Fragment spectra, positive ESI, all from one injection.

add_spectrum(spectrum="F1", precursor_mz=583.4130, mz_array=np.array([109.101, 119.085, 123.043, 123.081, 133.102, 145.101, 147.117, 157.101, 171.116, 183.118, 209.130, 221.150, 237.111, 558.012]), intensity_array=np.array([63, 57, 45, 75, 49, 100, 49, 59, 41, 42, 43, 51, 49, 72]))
Best ion formula, uncertain: C40H55O3+. Confidence 0.87. Retention 9.9 min.
Peak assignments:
  109.101: C8H13+
  119.085: C9H11+
  133.102: C10H13+
  145.101: C11H13+
  147.117: C11H15+
  157.101: C12H13+
  171.116: C13H15+

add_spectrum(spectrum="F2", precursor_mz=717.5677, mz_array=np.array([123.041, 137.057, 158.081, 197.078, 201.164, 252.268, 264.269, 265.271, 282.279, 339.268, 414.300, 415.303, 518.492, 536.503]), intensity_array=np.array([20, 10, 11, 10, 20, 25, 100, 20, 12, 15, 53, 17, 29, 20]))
Likely the lipid HexCer 34:1;O3 (C40H77NO9, [M+H]+). What was isolated is the M+1 isotope of that ion. Confidence 0.84. Retention 10.2 min.

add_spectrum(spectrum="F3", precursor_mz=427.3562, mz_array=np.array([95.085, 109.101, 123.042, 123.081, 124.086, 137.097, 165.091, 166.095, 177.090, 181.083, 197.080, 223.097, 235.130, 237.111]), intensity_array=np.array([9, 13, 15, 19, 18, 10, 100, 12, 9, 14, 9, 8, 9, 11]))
Best ion formula, uncertain: C29H47O2+. Likely class: Prenol lipids. Confidence 0.84. Retention 10.2 min.
Chance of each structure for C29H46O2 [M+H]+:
  CC(C)=CCCC(C)=CCCC(C)CCCC1(C)CCc2c(C)c(O)c(C)c(C)c2O1 (0.15)
  Cc1c(C)c2c(c(C)c1O)CCC(C)(CCCC(C)CC=CC(C)C=CCC(C)C)O2 (0.06)
  CC(C)=CCCC(C)CCCC(C)=CCCC1(C)CCc2c(C)c(O)c(C)c(C)c2O1 (in silico) (0.04)
  something else (0.75)
Peak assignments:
  95.085: C7H11+
  109.101: C8H13+
  137.097: C9H13O+
  165.091: C10H13O2+
  177.090: C11H13O2+

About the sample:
Species named by the depositors: Homo sapiens
MS platform: maXis
This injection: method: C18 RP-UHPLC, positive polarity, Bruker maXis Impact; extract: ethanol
Study: CIAO C18-LC-MS/MS Positive Polarity
